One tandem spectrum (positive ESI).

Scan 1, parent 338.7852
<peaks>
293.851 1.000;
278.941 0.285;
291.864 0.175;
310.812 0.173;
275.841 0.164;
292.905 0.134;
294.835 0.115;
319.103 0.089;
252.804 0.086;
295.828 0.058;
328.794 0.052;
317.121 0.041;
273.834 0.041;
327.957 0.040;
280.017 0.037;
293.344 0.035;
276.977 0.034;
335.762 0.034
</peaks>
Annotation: Reads as inorganic or metal-containing ion. Retention time: 18.7 min.

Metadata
Source: Fungi
MS platform: amaZon X
Preparation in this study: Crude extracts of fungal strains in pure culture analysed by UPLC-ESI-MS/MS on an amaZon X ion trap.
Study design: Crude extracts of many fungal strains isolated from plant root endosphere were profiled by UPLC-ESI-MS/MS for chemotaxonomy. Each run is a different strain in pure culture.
This injection: material: crude extract of pure fungal culture; method: UPLC-ESI-MS/MS, amaZon X; setting: root endosphere isolate
Project: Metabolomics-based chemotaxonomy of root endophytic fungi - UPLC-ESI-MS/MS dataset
Tags: Endophytes, Fungi
Repository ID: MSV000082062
